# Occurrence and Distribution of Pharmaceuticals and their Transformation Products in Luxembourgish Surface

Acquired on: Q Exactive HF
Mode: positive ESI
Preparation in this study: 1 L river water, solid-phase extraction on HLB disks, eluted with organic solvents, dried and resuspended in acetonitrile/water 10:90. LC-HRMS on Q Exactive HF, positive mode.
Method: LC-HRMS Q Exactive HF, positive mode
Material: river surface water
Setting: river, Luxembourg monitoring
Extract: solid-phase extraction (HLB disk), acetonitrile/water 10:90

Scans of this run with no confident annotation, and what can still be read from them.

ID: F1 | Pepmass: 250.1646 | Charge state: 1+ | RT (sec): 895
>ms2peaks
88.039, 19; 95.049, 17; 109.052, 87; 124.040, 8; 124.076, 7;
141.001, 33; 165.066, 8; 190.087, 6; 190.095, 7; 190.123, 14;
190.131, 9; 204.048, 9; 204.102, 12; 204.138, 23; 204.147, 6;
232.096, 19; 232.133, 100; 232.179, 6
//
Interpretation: Low-mass fragments fit 88.039 C3H6NO2+.

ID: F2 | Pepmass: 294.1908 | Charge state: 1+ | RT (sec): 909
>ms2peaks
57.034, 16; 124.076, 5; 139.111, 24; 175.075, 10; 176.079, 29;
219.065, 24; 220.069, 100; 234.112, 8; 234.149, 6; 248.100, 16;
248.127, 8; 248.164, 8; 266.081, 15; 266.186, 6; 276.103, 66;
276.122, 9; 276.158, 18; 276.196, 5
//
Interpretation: Ion formula probably C13H28NO6+. The call may need more than this one scan. Much of the strong signal is not assigned to this ion.

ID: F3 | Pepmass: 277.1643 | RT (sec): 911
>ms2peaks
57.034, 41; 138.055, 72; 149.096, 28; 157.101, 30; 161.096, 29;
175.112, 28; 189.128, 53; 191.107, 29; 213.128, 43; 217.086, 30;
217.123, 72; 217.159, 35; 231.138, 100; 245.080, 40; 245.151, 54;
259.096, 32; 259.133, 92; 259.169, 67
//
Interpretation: Ion formula probably C13H25O6+. The call may need more than this one scan.

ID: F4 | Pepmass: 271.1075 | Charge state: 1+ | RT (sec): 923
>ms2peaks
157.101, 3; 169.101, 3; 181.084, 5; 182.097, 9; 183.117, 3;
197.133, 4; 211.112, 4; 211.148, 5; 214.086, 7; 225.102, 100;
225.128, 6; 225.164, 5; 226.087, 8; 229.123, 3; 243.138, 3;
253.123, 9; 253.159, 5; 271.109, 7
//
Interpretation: Losses from the precursor: CH2O2 to 225.102. Peaks explained: 226.087 C14H12NO2+, 225.102 C14H13N2O+, 182.097 C13H12N+. Ion C15H15N2O3+, likely [M+H]+ of C15H14N2O3; structure open. Estimated probability 0.84.
Structure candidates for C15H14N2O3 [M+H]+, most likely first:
  Cuscutamine, O=C(O)C1Cc2c([nH]c3ccccc23)C2CCC(=O)N12: 0.19
  3-phenyl-2-(pyridine-3-carbonylamino)propanoic acid, O=C(NC(Cc1ccccc1)C(=O)O)c1cccnc1: 0.06
  3-phenyl-2-(pyridine-4-carbonylamino)propanoic acid, O=C(NC(Cc1ccccc1)C(=O)O)c1ccncc1: 0.04
  something else: 0.71

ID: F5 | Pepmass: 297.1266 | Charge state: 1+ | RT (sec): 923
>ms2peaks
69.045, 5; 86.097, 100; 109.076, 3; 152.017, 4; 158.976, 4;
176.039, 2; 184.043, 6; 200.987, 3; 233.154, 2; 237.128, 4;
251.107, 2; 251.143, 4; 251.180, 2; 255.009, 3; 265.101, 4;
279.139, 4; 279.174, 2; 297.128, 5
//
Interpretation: Ion formula probably C14H21N2O3S+. The call may need more than this one scan. Estimated probability 0.57.
Structure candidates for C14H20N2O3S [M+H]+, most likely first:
  H-Phe-Met-OH, CSCCC(NC(=O)C(N)Cc1ccccc1)C(=O)O: 0.31
  something else: 0.69

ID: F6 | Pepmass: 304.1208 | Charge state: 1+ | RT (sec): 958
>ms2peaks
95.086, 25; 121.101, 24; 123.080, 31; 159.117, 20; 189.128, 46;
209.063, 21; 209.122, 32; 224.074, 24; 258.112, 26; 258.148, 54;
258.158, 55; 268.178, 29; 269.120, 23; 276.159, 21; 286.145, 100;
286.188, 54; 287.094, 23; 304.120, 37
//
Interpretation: Losses from the precursor: NH3 to 287.094. Low-mass fragments fit 159.117 C12H15+, 123.080 C8H11O+, 121.101 C9H13+, 95.086 C7H11+.

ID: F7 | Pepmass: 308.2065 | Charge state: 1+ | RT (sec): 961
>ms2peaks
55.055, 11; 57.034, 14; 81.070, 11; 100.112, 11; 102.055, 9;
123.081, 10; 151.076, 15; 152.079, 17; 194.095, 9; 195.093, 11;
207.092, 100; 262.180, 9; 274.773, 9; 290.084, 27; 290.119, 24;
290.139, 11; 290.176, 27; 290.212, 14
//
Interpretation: Ion formula probably C14H30NO6+. The call may need more than this one scan.

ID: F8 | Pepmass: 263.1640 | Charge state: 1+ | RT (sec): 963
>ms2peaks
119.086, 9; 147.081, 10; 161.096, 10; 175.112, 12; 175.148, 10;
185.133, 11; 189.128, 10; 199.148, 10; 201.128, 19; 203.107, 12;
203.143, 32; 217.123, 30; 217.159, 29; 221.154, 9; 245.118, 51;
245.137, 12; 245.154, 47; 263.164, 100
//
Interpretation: Losses from the precursor: H2O to 245.154, CH2O2 to 217.159, C2H6O to 217.123, C2H4O2 to 203.143. Assigned ions: 245.154 C16H21O2+, 217.159 C15H21O+, 217.123 C14H17O2+, 203.143 C14H19O+, 203.107 C13H15O2+, 201.128 C14H17O+. Composition C16H23O3+; not identified further. Estimated probability 1.00.

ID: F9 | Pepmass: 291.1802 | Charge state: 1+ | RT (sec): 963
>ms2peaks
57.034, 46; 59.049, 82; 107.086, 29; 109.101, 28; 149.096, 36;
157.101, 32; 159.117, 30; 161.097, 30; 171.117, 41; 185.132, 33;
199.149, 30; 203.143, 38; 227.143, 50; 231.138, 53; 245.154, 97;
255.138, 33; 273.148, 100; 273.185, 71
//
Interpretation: Low-mass fragments fit 109.101 C8H13+, 59.049 C3H7O+, 57.034 C3H5O+.

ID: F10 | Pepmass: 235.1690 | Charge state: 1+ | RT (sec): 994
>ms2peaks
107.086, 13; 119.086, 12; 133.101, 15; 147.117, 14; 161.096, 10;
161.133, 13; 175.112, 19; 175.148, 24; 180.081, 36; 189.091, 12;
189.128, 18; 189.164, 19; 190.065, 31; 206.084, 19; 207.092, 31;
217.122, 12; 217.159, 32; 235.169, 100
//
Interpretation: Losses from the precursor: H2O to 217.159, CH2O2 to 189.164, C2H6O to 189.128, C2H4O2 to 175.148. Low-mass fragments fit 161.133 C12H17+, 147.117 C11H15+, 133.101 C10H13+, 119.086 C9H11+, 107.086 C8H11+.

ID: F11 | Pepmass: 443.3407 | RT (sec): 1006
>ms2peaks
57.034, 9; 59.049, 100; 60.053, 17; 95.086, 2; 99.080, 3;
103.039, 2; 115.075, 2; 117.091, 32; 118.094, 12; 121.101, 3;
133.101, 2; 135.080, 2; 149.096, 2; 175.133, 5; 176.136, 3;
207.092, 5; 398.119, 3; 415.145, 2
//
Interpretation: [M+NH4]+ of C21H44O8, probably PPG (7), CC(O)COC(C)COC(C)COC(C)COC(C)COC(C)COC(C)CO. What was isolated is the M+1 isotope of that ion. Estimated probability 0.85.

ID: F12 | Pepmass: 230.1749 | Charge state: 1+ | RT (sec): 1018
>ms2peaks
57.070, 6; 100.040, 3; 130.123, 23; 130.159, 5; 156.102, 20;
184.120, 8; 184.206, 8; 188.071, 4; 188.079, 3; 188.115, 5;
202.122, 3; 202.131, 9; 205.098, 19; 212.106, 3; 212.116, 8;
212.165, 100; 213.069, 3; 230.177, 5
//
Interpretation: Losses from the precursor: H2O to 212.165. Assigned ions: 212.165 C12H22NO2+, 130.123 C7H16NO+. Ion C12H24NO3+, likely [M+H]+ of C12H23NO3; structure open. Estimated probability 0.86.

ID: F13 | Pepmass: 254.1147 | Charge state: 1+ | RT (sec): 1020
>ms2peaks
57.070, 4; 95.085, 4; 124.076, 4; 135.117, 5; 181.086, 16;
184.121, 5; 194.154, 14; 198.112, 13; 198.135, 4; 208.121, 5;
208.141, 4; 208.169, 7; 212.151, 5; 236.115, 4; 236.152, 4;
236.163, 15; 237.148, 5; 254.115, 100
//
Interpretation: Low-mass fragments fit 135.117 C10H15+, 124.076 C7H10NO+, 95.085 C7H11+, 57.070 C4H9+.

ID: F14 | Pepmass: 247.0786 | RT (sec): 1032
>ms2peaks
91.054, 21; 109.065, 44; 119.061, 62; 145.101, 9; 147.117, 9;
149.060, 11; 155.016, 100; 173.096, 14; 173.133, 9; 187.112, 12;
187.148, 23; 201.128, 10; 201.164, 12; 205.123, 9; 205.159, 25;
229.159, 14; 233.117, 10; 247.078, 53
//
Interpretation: Low-mass fragments fit 145.101 C11H13+, 119.061 C7H7N2+, 109.065 C7H9O+, 91.054 C7H7+. Often a marker: 91.054 (benzyl or tropylium); isomers are possible.

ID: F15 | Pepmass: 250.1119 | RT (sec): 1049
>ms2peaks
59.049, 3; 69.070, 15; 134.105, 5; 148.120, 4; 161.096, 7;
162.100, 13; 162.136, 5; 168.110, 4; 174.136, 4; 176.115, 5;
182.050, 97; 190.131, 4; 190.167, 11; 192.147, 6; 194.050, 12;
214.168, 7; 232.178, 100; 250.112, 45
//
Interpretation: Losses from the precursor: C4H8 to 194.050, C5H8 to 182.050. Low-mass fragments fit 69.070 C5H9+.

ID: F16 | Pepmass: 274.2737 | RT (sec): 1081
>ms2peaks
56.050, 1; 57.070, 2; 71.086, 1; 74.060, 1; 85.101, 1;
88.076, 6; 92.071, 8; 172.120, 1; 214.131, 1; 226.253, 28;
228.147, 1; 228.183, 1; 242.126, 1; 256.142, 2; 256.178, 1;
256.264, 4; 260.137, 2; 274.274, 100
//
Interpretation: Losses from the precursor: H2O to 256.264. Fragments: 256.264 C16H34NO+, 226.253 C15H32N+, 92.071 C3H10NO2+, 88.076 C4H10NO+. Ion C16H36NO2+, likely [M+H]+ of C16H35NO2; structure open. Estimated probability 0.83.
Structure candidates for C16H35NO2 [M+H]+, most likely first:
  N-(2-hydroxyethyl)-N-methyltridecan-1-amine oxide, CCCCCCCCCCCCC[N+](C)([O-])CCO: 0.15
  3-(tridecylamino)propane-1,2-diol, CCCCCCCCCCCCCNCC(O)CO: 0.03
  something else: 0.82

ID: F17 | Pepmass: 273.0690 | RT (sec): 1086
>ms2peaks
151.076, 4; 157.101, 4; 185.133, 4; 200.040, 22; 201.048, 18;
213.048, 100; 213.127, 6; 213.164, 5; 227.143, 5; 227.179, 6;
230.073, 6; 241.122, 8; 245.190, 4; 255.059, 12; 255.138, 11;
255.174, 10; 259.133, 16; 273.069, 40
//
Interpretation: Losses from the precursor: H2O to 255.059, C2H4O2 to 213.048. Fragments: 255.059 C14H11N2OS+, 213.048 C12H9N2S+, 201.048 C11H9N2S+, 157.101 C12H13+. Ion C14H13N2O2S+, likely [M+H]+ of C14H12N2O2S; structure open. Estimated probability 0.83.
Structure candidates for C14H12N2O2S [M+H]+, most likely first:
  O=C(O)CCN1c2ccccc2Sc2cccnc21 (in silico): 0.19
  something else: 0.81

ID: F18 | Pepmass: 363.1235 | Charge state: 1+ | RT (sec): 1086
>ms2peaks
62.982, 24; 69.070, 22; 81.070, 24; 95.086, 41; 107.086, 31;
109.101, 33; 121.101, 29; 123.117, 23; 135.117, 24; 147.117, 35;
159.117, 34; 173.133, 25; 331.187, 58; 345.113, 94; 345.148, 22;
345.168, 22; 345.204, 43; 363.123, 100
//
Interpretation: Losses from the precursor: H2O to 345.113. Low-mass fragments fit 159.117 C12H15+, 147.117 C11H15+, 109.101 C8H13+, 107.086 C8H11+, 95.086 C7H11+.

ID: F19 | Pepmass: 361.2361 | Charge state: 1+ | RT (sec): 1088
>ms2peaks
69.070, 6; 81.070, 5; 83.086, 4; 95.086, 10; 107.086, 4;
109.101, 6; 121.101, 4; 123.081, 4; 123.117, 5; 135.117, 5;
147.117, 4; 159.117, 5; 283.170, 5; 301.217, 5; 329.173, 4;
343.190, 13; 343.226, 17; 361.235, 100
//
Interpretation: Losses from the precursor: H2O to 343.226, C2H4O2 to 301.217. Ion C20H34NaO4+, likely [M+Na]+ of C20H34O4; structure open. A better scan would help confirm this. Estimated probability 0.75.

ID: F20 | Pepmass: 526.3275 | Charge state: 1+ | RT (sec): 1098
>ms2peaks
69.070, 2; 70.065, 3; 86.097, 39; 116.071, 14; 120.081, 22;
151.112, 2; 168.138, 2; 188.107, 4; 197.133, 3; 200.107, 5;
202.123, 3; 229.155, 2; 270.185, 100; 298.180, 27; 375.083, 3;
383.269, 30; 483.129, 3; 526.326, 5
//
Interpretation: Peaks explained: 383.269 C24H35N2O2+, 270.185 C18H24NO+, 86.097 C5H12N+. Ion C30H44N3O5+, likely [M+H]+ of C30H43N3O5; structure open. Estimated probability 0.85.

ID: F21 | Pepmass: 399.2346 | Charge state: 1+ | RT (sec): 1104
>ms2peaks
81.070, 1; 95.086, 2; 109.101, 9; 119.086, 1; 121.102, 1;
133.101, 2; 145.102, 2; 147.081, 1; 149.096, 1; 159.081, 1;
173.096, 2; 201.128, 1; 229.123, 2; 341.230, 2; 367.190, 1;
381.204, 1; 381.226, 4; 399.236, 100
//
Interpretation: Losses from the precursor: H2O to 381.226. Formula candidates: C25H35O2S+ (87% of fragment height); C19H36NaO7+ (83% of fragment height). Under C25H35O2S+: assigned ions: 381.226 C25H33OS+, 341.230 C23H33S+, 173.096 C12H13O+, 145.102 C11H13+, 109.101 C8H13+, 95.086 C7H11+.

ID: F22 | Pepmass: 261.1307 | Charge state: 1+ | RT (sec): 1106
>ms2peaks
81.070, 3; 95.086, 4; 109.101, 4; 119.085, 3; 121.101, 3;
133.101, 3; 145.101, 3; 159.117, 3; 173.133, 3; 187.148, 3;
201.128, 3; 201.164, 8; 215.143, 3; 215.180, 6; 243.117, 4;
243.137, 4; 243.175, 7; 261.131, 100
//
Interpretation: Low-mass fragments fit 159.117 C12H15+, 145.101 C11H13+, 121.101 C9H13+, 109.101 C8H13+, 95.086 C7H11+.

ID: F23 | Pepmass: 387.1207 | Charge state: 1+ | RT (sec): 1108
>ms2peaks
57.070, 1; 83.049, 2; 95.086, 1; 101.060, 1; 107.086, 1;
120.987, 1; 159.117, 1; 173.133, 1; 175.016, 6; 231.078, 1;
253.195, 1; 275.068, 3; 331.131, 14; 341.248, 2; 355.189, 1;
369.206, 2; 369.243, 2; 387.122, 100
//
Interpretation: Main product ions: 331.131 C20H20NaO3+, 275.068 C16H12NaO3+, 83.049 C5H7O+. Ion formula probably C22H20NaO5+. Estimated probability 0.59.

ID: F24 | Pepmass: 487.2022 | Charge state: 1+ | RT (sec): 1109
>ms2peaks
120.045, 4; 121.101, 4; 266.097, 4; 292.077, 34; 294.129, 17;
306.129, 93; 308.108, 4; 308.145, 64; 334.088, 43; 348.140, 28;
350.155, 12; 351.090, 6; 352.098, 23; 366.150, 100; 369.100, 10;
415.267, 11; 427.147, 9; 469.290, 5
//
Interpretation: Formula candidates: C32H27N2O3+ (84% of fragment height).

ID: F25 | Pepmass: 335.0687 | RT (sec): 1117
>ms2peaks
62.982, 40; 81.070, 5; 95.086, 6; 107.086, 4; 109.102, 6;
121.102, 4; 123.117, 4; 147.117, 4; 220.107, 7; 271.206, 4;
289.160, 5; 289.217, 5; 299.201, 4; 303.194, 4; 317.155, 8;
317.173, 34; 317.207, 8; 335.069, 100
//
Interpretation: Low-mass fragments fit 123.117 C9H15+, 109.102 C8H13+, 107.086 C8H11+, 95.086 C7H11+, 81.070 C6H9+.
